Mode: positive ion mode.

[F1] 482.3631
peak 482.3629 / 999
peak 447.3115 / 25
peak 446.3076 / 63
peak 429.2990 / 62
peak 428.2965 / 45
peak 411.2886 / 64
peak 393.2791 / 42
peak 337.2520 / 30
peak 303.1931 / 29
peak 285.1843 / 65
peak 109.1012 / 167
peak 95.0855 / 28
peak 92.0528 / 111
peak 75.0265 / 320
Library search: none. Formula: undetermined. Small ions: 109.1012 C8H13+, 95.0855 C7H11+. Elutes at 4.9 min.

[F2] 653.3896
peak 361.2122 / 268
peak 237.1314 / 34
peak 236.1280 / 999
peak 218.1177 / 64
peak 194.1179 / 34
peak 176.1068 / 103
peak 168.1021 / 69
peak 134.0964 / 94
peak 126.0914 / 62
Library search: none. Formula: undetermined. Small ions: 134.0964 C9H12N+, 126.0914 C7H12NO+. Elutes at 4.9 min.

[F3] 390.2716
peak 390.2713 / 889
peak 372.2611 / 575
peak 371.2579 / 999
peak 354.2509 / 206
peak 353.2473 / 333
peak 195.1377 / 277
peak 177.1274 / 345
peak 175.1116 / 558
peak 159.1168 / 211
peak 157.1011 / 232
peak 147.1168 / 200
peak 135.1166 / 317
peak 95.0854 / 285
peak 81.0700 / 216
C24H37O4+; most likely C24H36O4 as [M+H]+. No structure assigned. Class: Steroids and steroid derivatives. The selected precursor is its M+1 isotope peak. Elutes at 4.9 min.

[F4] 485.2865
peak 485.2814 / 999 C27H42NaO6+ (precursor)
peak 467.2724 / 264
peak 449.2660 / 21
peak 414.3063 / 31
peak 413.3060 / 70
peak 251.1797 / 157 C19H23+
peak 169.1016 / 48 C13H13+
peak 145.1012 / 49 C11H13+
peak 133.1013 / 24 C10H13+
peak 121.1010 / 28 C9H13+
peak 109.1011 / 47 C8H13+
peak 107.0855 / 32 C8H11+
peak 101.0596 / 28 C5H9O2+
peak 93.0696 / 23 C7H9+
C27H42NaO6+; most likely C27H42O6 as [M+Na]+. No structure assigned. Class: Steroids and steroid derivatives. Elutes at 5.0 min.

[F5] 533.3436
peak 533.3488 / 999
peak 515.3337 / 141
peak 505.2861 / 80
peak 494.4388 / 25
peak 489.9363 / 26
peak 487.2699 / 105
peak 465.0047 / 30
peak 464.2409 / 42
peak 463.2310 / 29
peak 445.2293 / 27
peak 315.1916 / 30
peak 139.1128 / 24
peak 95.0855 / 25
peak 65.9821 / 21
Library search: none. Formula: undetermined. Precursor loses H2O to 515.3337. Small ions: 95.0855 C7H11+. Elutes at 5.0 min.

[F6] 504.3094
peak 504.3094 / 999 C27H47NNaO4S+ (precursor)
peak 468.0414 / 12
peak 441.3168 / 29
peak 440.3131 / 258 C26H43NNaO3+ loss of CH4OS
peak 261.1649 / 10
peak 195.1164 / 11 C15H15+
peak 185.1320 / 11 C14H17+
peak 157.1011 / 10
peak 133.1010 / 12 C10H13+
peak 122.0574 / 16 C5H9NNaO+
peak 121.1010 / 16 C9H13+
peak 95.0852 / 18 C7H11+
peak 81.0700 / 20 C6H9+
peak 69.0702 / 12 C5H9+
Tentative composition C27H47NNaO4S+. This ion alone may not settle the call. Elutes at 5.0 min.

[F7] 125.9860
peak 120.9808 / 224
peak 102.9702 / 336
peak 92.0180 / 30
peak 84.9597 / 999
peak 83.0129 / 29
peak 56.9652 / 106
Likely calcium adduct ion: CaC3H4NO2+. Elutes at 5.0 min.

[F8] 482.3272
peak 464.3236 / 216
peak 447.3086 / 333
peak 446.3085 / 624 C27H44NO2S+ loss of 2 H2O
peak 429.3001 / 999
peak 411.2900 / 861
peak 393.2787 / 382
peak 382.3129 / 467 C23H44NOS+
peak 321.2577 / 143 C24H33+
peak 187.1490 / 139 C14H19+
peak 121.1011 / 230 C9H13+
peak 109.1013 / 254 C8H13+
peak 108.0477 / 557 C3H10NOS+
peak 95.0853 / 286 C7H11+
peak 75.0266 / 253 C3H7S+
C27H48NO4S+; most likely C27H47NO4S as [M+H]+. No structure assigned. Class: Steroids and steroid derivatives. Elutes at 5.0 min.
Possible structures for C27H47NO4S [M+H]+ (probability): CC(CCC(=O)NCCS(C)=O)C1CCC2C3CCC4CC(O)CCC4(C)C3CC(O)C12C 0.12 | CC(CCC(=O)NCCS(C)=O)C1CCC2C3C(O)CC4CC(O)CCC4(C)C3CCC12C 0.11 | CC(CCC(=O)NCCS(C)=O)C1CCC2C3CC(O)C4CC(O)CCC4(C)C3CCC12C (in silico) 0.03 | something else 0.74

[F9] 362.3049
peak 362.3054 / 999 C23H40NO2+ (precursor)
peak 271.2451 / 22
peak 270.2423 / 237 C16H32NO2+ loss of C7H8
peak 92.0574 / 13
peak 91.0542 / 455 C7H7+
peak 58.0656 / 142 C3H8N+
[M]+ of C23H40NO2; probably C[N+](C)(CCCCCCCCCCCCCC(=O)O)Cc1ccccc1 or a near isomer. Class: Benzene and substituted derivatives. Elutes at 5.0 min.
Possible structures for C23H40NO2 [M]+ (probability): C[N+](C)(CCCCCCCCCCCCCC(=O)O)Cc1ccccc1 0.77 | something else 0.23

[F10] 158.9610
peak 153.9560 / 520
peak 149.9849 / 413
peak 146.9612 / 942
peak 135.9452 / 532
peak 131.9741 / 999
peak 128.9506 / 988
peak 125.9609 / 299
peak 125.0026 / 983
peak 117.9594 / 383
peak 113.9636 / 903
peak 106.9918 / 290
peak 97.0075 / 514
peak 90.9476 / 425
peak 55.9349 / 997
Likely inorganic or metal-containing ion. Elutes at 5.0 min.

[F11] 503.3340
peak 485.2906 / 999
peak 479.2888 / 236
peak 445.2051 / 295
peak 257.1871 / 238 C16H26NaO+
peak 173.1321 / 228 C13H17+
peak 163.1496 / 247
peak 163.1122 / 233 C11H15O+
peak 147.1165 / 319 C11H15+
peak 123.1170 / 244 C9H15+
peak 121.1012 / 482 C9H13+
peak 119.0855 / 337 C9H11+
peak 109.1012 / 306 C8H13+
peak 107.0856 / 337 C8H11+
peak 81.0698 / 309 C6H9+
Tentative composition C28H48NaO6+. A better scan would help confirm this. Elutes at 5.0 min.
Possible structures for C28H48O6 [M+Na]+ (probability): Brassinolide, CC(C)C(C)C(O)C(O)C(C)C1CCC2C3COC(=O)C4CC(O)C(O)CC4(C)C3CCC12C 0.31 | something else 0.69

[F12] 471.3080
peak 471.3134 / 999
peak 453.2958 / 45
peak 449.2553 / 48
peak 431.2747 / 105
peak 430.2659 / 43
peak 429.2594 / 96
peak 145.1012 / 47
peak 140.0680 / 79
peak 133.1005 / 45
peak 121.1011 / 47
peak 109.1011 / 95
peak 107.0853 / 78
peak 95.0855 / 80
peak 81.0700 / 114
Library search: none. Formula candidates: C24H43N2O7+, score 0.20. Small ions: 145.1012 C11H13+, 133.1005 C10H13+, 121.1011 C9H13+, 109.1011 C8H13+, 107.0853 C8H11+, 95.0855 C7H11+, 81.0700 C6H9+. Elutes at 5.0 min.

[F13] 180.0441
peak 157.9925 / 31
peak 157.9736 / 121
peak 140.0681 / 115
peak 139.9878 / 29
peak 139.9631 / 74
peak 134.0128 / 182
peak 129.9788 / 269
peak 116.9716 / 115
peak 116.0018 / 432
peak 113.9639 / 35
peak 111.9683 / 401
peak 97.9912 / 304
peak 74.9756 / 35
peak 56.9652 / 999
Likely calcium adduct ion: CaC6H10N3O+. Elutes at 5.0 min.

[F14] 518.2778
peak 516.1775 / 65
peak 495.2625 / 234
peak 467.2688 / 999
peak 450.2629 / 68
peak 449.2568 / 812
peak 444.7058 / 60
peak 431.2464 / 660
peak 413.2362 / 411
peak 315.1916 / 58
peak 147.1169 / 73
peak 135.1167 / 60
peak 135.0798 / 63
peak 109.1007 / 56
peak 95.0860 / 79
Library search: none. Formula candidates: C25H44NO8S+, score 0.44. Small ions: 147.1169 C11H15+, 135.1167 C10H15+, 109.1007 C8H13+, 95.0860 C7H11+. Elutes at 5.0 min.

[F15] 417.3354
peak 399.3291 / 999
peak 381.3161 / 597 C27H41O+ loss of 2 H2O
peak 363.3055 / 173 C27H39+ loss of 3 H2O
peak 174.0997 / 315
peak 173.0955 / 157 C12H13O+
peak 159.1168 / 381 C12H15+
peak 147.1167 / 349 C11H15+
peak 133.1007 / 301 C10H13+
peak 121.1012 / 172 C9H13+
peak 119.0854 / 162 C9H11+
peak 109.1013 / 347 C8H13+
peak 107.0855 / 321 C8H11+
peak 95.0854 / 503 C7H11+
peak 81.0699 / 359 C6H9+
The ion is C27H45O3+. Class: Steroids and steroid derivatives. Elutes at 5.0 min.

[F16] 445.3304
peak 427.3268 / 999
peak 426.3000 / 240
peak 409.3165 / 414
peak 283.2041 / 412
peak 191.1073 / 487 C12H15O2+
peak 175.1120 / 254 C12H15O+
peak 173.0962 / 483 C12H13O+
peak 159.1169 / 259 C12H15+
peak 145.1011 / 269 C11H13+
peak 121.1012 / 285 C9H13+
peak 109.1012 / 622 C8H13+
peak 107.0854 / 384 C8H11+
peak 95.0854 / 461 C7H11+
peak 81.0701 / 279 C6H9+
The ion is C28H45O4+. Class: Steroids and steroid derivatives. Elutes at 5.1 min.

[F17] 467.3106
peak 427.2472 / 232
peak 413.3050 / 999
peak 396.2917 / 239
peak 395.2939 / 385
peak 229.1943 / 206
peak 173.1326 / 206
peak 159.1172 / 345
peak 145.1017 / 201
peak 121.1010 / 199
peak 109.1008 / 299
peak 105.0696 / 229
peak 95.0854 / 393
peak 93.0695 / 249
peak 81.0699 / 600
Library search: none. Formula: undetermined. Small ions: 173.1326 C13H17+, 159.1172 C12H15+, 145.1017 C11H13+, 121.1010 C9H13+, 109.1008 C8H13+, 105.0696 C8H9+, 95.0854 C7H11+, 93.0695 C7H9+, 81.0699 C6H9+. Elutes at 5.1 min.

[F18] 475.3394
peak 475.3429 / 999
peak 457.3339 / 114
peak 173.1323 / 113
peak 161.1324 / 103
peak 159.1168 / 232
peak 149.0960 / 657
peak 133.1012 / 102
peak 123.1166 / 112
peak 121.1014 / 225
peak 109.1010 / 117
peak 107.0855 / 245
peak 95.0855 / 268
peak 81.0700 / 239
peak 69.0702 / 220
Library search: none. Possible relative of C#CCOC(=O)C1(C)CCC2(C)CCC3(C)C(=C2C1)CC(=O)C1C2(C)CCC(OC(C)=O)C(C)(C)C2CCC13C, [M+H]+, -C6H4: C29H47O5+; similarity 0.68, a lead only. Formula candidates: C29H47O5+, score 0.29. Small ions: 173.1323 C13H17+, 161.1324 C12H17+, 159.1168 C12H15+, 149.0960 C10H13O+, 133.1012 C10H13+, 123.1166 C9H15+, 121.1014 C9H13+, 109.1010 C8H13+, 107.0855 C8H11+, 95.0855 C7H11+, 81.0700 C6H9+, 69.0702 C5H9+. Elutes at 5.1 min.

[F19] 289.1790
peak 289.1826 / 407 C18H25O3+ (precursor)
peak 271.1690 / 122 C18H23O2+ loss of H2O
peak 217.1222 / 999 C14H17O2+ loss of C4H8O
peak 205.1217 / 388 C13H17O2+ loss of C5H8O
peak 199.1114 / 117 C14H15O+ loss of C4H10O2
peak 189.1274 / 240 C13H17O+
peak 165.0911 / 654 C10H13O2+
peak 137.0956 / 102 C9H13O+
peak 116.0708 / 314
peak 113.0959 / 254 C7H13O+
peak 102.0549 / 140
peak 90.9769 / 133
peak 85.0647 / 118 C5H9O+
peak 57.0340 / 334 C3H5O+
Tentative composition C18H25O3+. Elutes at 5.1 min.

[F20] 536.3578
peak 536.3541 / 109 C30H50NO7+ (precursor)
peak 357.2797 / 212 C24H37O2+
peak 162.0760 / 999 C6H12NO4+
peak 147.1175 / 79 C11H15+
peak 144.0653 / 360 C6H10NO3+
peak 135.1175 / 86 C10H15+
peak 133.1014 / 106 C10H13+
peak 120.0656 / 765 C4H10NO3+
peak 116.0704 / 82 C5H10NO2+
peak 109.1013 / 131 C8H13+
peak 102.0551 / 119 C4H8NO2+
peak 95.0852 / 86 C7H11+
peak 81.0697 / 75 C6H9+
peak 74.0603 / 216 C3H8NO+
[M+H]+ of C30H49NO7; best candidate, uncertain: CC(=O)OC(C)C(NC1CCC2(C)C(C1)CC(O)C1C2CCC2(C)C(C(C)CCC(=O)O)CCC12)C(=O)O. Class: Steroids and steroid derivatives. Elutes at 5.1 min.
Possible structures for C30H49NO7 [M+H]+ (probability): CC(=O)OC(C)C(NC1CCC2(C)C(C1)CC(O)C1C2CCC2(C)C(C(C)CCC(=O)O)CCC12)C(=O)O 0.55 | something else 0.45

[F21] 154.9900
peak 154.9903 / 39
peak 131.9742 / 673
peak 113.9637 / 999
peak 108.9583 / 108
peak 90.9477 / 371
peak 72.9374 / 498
Likely inorganic or metal-containing ion. Elutes at 5.1 min.

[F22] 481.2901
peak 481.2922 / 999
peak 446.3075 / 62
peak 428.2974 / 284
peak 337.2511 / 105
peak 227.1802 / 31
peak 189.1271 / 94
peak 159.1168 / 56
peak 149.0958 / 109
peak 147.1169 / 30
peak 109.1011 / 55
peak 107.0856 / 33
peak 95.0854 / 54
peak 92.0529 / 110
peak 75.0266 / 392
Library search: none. Formula: undetermined. Small ions: 159.1168 C12H15+, 149.0958 C10H13O+, 147.1169 C11H15+, 109.1011 C8H13+, 107.0856 C8H11+, 95.0854 C7H11+. Elutes at 5.1 min.

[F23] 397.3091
peak 397.3093 / 999 C27H41O2+ (precursor)
peak 379.3026 / 115
peak 357.2794 / 290 C24H37O2+ loss of C3H4
peak 287.1997 / 247 C19H27O2+
peak 215.1428 / 233 C15H19O+
peak 201.1639 / 125 C15H21+
peak 159.1161 / 112 C12H15+
peak 159.0796 / 107 C11H11O+
peak 147.1164 / 216 C11H15+
peak 133.1011 / 112 C10H13+
peak 109.1013 / 233 C8H13+
peak 105.0698 / 111 C8H9+
peak 95.0854 / 270 C7H11+
peak 81.0701 / 394 C6H9+
Tentative composition C27H41O2+. Class: Steroids and steroid derivatives. Elutes at 5.1 min.

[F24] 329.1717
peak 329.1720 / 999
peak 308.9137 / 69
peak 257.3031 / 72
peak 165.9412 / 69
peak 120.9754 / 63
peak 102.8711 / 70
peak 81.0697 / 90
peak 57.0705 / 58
Tentative composition C18H26NaO4+. A better scan would help confirm this. Elutes at 5.1 min.

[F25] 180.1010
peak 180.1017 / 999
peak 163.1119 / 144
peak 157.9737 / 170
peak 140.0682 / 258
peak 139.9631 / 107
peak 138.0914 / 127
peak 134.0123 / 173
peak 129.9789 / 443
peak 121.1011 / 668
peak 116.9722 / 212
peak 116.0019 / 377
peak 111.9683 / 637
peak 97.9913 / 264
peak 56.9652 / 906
Tentative composition C10H14NO2+. A better scan would help confirm this. Much of the strong signal is not assigned to this ion. Elutes at 5.1 min.

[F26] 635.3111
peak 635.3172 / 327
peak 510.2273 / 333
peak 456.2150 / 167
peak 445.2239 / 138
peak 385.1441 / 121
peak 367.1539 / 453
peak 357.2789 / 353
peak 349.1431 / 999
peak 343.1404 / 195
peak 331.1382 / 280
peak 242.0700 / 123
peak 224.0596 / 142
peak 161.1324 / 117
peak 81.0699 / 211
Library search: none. Formula: undetermined. Small ions: 161.1324 C12H17+, 81.0699 C6H9+. Elutes at 5.1 min.

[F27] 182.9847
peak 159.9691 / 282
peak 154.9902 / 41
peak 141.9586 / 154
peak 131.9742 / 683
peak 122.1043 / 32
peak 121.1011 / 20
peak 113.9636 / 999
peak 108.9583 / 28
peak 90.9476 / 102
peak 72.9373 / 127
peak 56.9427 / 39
Likely inorganic or metal-containing ion. Elutes at 5.1 min.

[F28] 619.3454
peak 619.3464 / 129 C33H48N4NaO6+ (precursor)
peak 357.2789 / 20
peak 327.1673 / 243
peak 316.1707 / 84
peak 315.1671 / 999
peak 203.0872 / 31
peak 202.0836 / 656 C10H13NNaO2+
peak 148.0732 / 168 C7H11NNaO+
[M+Na]+ of C33H48N4O6, probably Stercobilinogen, CCC1C(=O)NC(Cc2[nH]c(Cc3[nH]c(CC4NC(=O)C(C)C4CC)c(C)c3CCC(=O)O)c(CCC(=O)O)c2C)C1C. Elutes at 5.1 min.
Possible structures for C33H48N4O6 [M+Na]+ (probability): Stercobilinogen, CCC1C(=O)NC(Cc2[nH]c(Cc3[nH]c(CC4NC(=O)C(C)C4CC)c(C)c3CCC(=O)O)c(CCC(=O)O)c2C)C1C 0.77 | something else 0.23

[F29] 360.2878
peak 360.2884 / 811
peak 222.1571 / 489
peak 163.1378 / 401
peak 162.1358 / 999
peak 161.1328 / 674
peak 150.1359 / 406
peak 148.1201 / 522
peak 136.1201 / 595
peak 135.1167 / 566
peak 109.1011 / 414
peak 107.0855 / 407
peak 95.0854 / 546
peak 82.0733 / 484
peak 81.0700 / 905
Tentative composition C23H38NO2+. A better scan would help confirm this. Elutes at 5.2 min.

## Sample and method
Sample origin: Rattus norvegicus
Acquired on: maXis
Run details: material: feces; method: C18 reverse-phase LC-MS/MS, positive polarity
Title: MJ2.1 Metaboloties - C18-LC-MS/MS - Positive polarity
Keywords: MJ2.1 metabolites
